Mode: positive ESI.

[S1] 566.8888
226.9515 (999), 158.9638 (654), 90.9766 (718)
Likely inorganic or metal-containing ion. RT = 9.2 min

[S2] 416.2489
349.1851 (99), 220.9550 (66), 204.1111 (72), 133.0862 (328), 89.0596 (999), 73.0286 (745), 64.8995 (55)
Likely formula C17H34O10 ([M+NH4]+, ion C17H38NO10+). RT = 9.4 min.
Annotated peaks: 73.0286: C3H5O2+ | 89.0596: C4H9O2+ | 133.0862: C6H13O3+ | 349.1851: C16H29O8+ loss of CH9NO2
Candidates for C17H34O10 [M+NH4]+, with the chance of each: 0.21 O=COCCOCCOCCOCCOCCOCCOCCOCCO (in silico) | 0.79 not listed

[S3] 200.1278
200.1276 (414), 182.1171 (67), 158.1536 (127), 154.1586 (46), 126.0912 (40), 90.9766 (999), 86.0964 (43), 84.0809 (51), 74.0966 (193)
Tentative composition C10H18NO3+. Much of the strong signal is not assigned to this ion. RT = 9.2 min

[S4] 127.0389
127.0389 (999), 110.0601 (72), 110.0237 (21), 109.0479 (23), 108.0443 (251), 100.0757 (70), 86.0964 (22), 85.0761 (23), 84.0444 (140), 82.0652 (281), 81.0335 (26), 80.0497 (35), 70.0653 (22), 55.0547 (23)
Ion formula C6H7O3+; adduct and structure open. RT = 9.1 min

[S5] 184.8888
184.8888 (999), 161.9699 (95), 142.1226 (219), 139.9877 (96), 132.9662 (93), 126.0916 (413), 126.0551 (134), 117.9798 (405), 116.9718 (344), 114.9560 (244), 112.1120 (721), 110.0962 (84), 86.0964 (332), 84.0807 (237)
Likely inorganic or metal-containing ion. A better scan would help confirm this. RT = 9.0 min

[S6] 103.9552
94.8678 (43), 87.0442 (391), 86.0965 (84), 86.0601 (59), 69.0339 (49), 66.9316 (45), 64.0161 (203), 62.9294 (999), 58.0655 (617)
No confident match or formula. RT = 9.3 min

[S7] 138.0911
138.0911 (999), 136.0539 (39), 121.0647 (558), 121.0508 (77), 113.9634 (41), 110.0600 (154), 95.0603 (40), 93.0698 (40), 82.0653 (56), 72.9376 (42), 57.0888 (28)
Likely formula C8H11NO ([M+H]+, ion C8H12NO+). A better scan would help confirm this. RT = 8.9 min.
Annotated peaks: 82.0653: C5H8N+ loss of C3H4O | 93.0698: C7H9+ loss of CH3NO | 110.0600: C6H8NO+ loss of C2H4 | 121.0647: C8H9O+ loss of NH3 | 138.0911: precursor
Candidates for C8H11NO [M+H]+, with the chance of each: 0.25 Tyramine, NCCc1ccc(O)cc1 | 0.75 not listed

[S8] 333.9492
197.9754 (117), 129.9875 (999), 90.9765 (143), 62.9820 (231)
Likely inorganic or metal-containing ion. RT = 9.4 min

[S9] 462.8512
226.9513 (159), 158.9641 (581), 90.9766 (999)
Reads as salt cluster ion (C4H8O10Cl2Na6K+). RT = 9.4 min

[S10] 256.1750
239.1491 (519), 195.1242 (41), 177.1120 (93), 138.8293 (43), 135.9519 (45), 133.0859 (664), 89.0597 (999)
Likely pentaethylene glycol, OCCOCCOCCOCCOCCO or a close isomer (C10H22O6, [M+NH4]+). RT = 9.0 min.
Annotated peaks: 89.0597: C4H9O2+ | 133.0859: C6H13O3+ | 177.1120: C8H17O4+ loss of C2H9NO2 | 239.1491: C10H23O6+ loss of NH3
Candidates for C10H22O6 [M+NH4]+, with the chance of each: 0.46 pentaethylene glycol, OCCOCCOCCOCCOCCO | 0.54 not listed

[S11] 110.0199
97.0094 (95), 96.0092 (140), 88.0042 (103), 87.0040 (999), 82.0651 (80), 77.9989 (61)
Reads as magnesium adduct ion (MgC2H4N3O+). A better scan would help confirm this. RT = 9.0 min

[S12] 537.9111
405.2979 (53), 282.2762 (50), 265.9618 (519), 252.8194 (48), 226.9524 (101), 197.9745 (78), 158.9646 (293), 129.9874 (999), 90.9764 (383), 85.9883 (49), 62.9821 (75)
Likely inorganic or metal-containing ion. RT = 9.5 min

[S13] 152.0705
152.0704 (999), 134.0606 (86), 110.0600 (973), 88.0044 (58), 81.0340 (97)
Likely Acetaminophen, CC(=O)Nc1ccc(O)cc1 (C8H9NO2, [M+H]+). RT = 8.8 min.
Annotated peaks: 81.0340: C5H5O+ loss of C3H5NO | 110.0600: C6H8NO+ loss of C2H2O | 134.0606: C8H8NO+ loss of H2O | 152.0704: precursor
Candidates for C8H9NO2 [M+H]+, with the chance of each: 0.87 Acetaminophen, CC(=O)Nc1ccc(O)cc1 | 0.13 not listed

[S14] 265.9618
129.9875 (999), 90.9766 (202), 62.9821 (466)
Likely inorganic or metal-containing ion. RT = 9.2 min

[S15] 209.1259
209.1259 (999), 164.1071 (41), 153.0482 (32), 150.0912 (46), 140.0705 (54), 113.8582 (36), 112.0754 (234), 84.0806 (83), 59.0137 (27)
Likely formula C9H18N2O2 ([M+Na]+, ion C9H18N2NaO2+). This ion alone may not settle the call. RT = 9.3 min.
Annotated peaks: 59.0137: C2H3O2+ | 84.0806: C5H10N+ | 112.0754: C6H10NO+ loss of C3H8NNaO | 140.0705: C7H10NO2+ loss of C2H8NNa | 150.0912: C9H12NO+ loss of H6NNaO | 209.1259: precursor

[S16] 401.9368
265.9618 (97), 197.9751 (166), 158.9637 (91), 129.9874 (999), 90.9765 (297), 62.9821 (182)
Likely inorganic or metal-containing ion. RT = 9.4 min

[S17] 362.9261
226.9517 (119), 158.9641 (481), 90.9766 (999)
Reads as salt cluster ion (C5H5O10Na6+). RT = 9.0 min

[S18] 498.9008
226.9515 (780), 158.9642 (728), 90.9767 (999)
Reads as salt cluster ion (C7H3O10F6Na6+). RT = 9.2 min

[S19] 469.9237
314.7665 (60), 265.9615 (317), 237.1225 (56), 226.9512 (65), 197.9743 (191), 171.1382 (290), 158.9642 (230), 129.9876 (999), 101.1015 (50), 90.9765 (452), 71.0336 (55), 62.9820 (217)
Likely inorganic or metal-containing ion. RT = 9.3 min

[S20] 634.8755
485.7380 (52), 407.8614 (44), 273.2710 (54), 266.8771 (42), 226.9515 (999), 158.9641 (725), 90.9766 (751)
Likely inorganic or metal-containing ion. RT = 9.3 min

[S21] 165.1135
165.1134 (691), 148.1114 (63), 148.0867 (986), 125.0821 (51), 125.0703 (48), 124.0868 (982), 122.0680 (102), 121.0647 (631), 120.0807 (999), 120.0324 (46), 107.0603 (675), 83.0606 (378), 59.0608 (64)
Ion formula C8H13N4+; adduct and structure open. RT = 9.0 min.
Annotated peaks: 59.0608: C2H7N2+ | 83.0606: C4H7N2+ loss of C4H6N2 | 107.0603: C6H7N2+ loss of C2H6N2 | 124.0868: C6H10N3+ loss of C2H3N | 125.0821: C5H9N4+ loss of C3H4 | 148.0867: C8H10N3+ loss of NH3 | 165.1134: precursor

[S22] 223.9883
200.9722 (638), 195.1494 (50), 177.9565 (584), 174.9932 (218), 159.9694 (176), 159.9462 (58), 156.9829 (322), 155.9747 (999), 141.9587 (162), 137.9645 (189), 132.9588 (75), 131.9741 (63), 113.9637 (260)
Likely inorganic or metal-containing ion. RT = 8.9 min

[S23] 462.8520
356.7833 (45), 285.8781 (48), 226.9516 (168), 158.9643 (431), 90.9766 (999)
Reads as salt cluster ion (C4H8O10Cl2Na6K+). RT = 8.9 min

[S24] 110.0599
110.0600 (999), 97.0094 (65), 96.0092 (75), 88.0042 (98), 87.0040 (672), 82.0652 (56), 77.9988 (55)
Ion formula C6H8NO+; adduct and structure open. A better scan would help confirm this. RT = 9.0 min

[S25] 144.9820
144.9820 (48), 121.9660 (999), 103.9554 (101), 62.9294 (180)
Likely inorganic or metal-containing ion. RT = 9.2 min

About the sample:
Mass spectrometer: Q Exactive
Study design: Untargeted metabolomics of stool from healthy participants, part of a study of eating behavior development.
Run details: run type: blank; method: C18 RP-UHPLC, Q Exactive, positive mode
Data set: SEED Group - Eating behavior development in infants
